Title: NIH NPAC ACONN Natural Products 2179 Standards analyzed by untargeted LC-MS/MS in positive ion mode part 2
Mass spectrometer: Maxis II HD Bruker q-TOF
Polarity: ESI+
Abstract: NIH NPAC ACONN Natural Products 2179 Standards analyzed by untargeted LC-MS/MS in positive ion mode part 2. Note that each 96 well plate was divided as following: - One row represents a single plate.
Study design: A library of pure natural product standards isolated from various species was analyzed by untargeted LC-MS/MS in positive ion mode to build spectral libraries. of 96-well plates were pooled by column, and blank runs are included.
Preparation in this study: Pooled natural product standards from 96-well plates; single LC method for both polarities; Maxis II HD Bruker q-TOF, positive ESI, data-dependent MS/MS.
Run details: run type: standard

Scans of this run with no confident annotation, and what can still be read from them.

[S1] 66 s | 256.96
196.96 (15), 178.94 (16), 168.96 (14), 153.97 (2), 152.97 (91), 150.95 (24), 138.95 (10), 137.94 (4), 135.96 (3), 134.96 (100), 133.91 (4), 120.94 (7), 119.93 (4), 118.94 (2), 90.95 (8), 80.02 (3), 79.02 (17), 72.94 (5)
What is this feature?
Likely inorganic or metal-containing ion.

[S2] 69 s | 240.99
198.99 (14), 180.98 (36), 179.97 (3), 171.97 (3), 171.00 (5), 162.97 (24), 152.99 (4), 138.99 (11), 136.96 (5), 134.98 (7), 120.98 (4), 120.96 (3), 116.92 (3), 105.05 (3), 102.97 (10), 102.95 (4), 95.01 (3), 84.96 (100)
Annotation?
Likely inorganic or metal-containing ion.

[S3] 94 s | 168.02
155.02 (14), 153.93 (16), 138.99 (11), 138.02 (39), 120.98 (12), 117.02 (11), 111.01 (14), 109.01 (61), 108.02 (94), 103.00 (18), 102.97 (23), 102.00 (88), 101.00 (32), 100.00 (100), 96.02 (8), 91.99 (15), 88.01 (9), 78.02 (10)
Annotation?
Probably not a sample metabolite as such: magnesium adduct ion, MgC5H8N2OS+.

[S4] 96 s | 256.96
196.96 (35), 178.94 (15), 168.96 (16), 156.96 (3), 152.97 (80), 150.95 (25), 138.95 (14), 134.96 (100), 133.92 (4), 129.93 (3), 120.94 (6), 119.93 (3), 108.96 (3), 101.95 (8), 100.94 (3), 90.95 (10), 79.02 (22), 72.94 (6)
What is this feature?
Likely inorganic or metal-containing ion.

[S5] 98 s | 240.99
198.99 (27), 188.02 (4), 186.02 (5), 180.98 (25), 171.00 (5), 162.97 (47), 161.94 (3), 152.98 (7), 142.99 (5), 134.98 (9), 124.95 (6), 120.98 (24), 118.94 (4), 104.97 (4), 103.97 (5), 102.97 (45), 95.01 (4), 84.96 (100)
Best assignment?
Likely inorganic or metal-containing ion.

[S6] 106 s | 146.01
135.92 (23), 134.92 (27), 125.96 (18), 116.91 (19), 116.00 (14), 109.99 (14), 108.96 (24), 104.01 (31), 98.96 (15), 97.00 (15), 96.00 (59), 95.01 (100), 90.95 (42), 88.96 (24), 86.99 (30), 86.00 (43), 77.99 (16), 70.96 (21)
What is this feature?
Likely inorganic or metal-containing ion. This scan alone may not settle the call.

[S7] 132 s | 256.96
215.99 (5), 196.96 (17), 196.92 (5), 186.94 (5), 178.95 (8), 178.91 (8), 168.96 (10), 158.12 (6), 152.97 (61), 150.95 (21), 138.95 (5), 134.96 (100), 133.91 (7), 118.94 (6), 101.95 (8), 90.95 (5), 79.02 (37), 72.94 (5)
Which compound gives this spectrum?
Likely inorganic or metal-containing ion.

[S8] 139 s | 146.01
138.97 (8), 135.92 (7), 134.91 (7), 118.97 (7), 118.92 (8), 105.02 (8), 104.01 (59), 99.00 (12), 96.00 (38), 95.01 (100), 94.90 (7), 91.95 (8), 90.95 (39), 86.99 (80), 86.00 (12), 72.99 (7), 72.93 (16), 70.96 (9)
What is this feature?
Likely inorganic or metal-containing ion. This scan alone may not settle the call.

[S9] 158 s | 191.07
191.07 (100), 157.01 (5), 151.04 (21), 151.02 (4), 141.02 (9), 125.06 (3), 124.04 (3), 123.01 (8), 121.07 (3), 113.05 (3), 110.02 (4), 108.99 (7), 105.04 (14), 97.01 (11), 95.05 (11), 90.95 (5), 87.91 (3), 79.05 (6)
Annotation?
Best ion formula, uncertain: C11H11O3+.

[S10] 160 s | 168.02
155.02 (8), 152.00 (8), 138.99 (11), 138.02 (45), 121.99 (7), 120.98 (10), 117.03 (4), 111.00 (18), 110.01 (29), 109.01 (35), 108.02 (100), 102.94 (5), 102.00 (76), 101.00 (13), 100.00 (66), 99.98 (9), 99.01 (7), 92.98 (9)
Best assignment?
Probably not a sample metabolite as such: magnesium adduct ion, MgC5H8N2OS+.

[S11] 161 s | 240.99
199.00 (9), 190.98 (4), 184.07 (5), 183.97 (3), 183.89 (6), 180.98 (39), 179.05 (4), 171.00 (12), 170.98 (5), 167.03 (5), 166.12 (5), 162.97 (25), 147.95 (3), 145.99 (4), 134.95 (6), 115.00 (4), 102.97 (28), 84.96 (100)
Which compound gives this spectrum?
Likely inorganic or metal-containing ion.

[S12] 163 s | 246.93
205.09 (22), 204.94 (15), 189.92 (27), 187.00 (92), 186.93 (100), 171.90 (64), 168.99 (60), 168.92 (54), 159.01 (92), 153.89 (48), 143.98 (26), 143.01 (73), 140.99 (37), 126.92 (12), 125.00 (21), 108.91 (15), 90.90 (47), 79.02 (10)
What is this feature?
Likely inorganic or metal-containing ion. This scan alone may not settle the call.

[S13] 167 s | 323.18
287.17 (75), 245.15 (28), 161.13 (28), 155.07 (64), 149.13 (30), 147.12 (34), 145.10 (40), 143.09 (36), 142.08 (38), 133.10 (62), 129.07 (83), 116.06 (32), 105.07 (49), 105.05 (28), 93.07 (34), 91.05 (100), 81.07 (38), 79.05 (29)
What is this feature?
Best ion formula, uncertain: C18H27O5+.

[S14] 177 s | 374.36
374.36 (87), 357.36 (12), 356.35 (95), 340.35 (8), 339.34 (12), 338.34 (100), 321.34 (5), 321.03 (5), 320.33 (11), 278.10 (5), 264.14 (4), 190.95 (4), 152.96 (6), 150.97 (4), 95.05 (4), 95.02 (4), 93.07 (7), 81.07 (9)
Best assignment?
Best ion formula, uncertain: C22H48NO3+.

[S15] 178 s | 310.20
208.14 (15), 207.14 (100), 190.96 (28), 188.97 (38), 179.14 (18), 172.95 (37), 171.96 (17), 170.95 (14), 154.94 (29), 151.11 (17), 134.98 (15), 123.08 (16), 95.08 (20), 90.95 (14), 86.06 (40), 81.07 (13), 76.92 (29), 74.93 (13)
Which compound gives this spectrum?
Best ion formula, uncertain: C17H28NO4+.

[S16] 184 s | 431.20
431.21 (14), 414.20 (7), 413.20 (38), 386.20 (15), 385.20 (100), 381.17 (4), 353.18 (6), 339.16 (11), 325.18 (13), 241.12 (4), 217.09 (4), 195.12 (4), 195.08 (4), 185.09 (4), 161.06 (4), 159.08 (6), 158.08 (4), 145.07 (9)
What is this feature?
Best ion formula, uncertain: C24H31O7+.

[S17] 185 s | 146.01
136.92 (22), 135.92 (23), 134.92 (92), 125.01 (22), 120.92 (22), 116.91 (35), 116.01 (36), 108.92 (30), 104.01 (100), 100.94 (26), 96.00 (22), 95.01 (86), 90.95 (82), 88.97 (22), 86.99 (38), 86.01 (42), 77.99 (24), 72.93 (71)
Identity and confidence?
Likely inorganic or metal-containing ion.

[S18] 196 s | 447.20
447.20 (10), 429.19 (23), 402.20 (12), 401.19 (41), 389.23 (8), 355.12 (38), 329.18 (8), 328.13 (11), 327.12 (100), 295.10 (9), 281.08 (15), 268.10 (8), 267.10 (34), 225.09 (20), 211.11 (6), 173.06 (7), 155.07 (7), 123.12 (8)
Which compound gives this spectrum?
Best ion formula, uncertain: C24H31O8+. This scan alone may not settle the call.

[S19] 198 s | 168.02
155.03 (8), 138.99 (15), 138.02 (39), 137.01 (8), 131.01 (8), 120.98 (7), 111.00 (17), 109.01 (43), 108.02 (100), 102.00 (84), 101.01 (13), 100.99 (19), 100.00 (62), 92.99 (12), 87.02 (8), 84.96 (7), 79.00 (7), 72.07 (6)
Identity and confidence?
Probably not a sample metabolite as such: magnesium adduct ion, MgC5H8N2OS+.

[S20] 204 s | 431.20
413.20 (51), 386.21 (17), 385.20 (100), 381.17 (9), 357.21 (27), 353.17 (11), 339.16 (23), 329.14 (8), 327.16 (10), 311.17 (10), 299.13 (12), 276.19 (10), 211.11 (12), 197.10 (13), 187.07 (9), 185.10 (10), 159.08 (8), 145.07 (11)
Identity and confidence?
Best ion formula, uncertain: C24H31O7+.

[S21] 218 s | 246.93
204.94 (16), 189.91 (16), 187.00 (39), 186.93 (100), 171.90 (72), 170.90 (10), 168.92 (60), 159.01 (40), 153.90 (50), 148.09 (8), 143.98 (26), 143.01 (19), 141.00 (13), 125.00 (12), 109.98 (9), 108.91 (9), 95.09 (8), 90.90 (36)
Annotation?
Likely inorganic or metal-containing ion. This scan alone may not settle the call.

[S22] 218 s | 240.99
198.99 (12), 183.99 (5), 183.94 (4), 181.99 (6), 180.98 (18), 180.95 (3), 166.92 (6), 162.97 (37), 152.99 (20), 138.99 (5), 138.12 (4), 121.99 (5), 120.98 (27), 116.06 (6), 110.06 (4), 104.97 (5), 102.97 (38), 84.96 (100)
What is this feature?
Likely inorganic or metal-containing ion.

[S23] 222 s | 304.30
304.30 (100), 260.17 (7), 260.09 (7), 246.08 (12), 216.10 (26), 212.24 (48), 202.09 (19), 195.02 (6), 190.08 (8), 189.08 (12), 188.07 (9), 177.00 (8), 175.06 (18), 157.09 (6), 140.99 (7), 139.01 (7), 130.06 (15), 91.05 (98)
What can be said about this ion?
[M]+ of C21H38N; a weak lead is Benzododecinium, CCCCCCCCCCCC[N+](C)(C)Cc1ccccc1 or something close to it.
Chance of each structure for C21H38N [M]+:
- Benzododecinium, CCCCCCCCCCCC[N+](C)(C)Cc1ccccc1: 0.58
- not listed: 0.42

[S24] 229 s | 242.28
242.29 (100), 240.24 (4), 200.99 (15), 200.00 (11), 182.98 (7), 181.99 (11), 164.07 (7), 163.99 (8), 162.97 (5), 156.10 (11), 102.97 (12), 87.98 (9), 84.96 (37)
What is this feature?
Best ion formula, uncertain: C16H36N+. This scan alone may not settle the call.

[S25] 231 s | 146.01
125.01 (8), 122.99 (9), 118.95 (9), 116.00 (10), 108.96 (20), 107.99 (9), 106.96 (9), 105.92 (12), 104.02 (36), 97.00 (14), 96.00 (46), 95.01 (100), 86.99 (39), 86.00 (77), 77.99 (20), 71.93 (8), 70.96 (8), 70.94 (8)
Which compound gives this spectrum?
Likely inorganic or metal-containing ion. This scan alone may not settle the call.
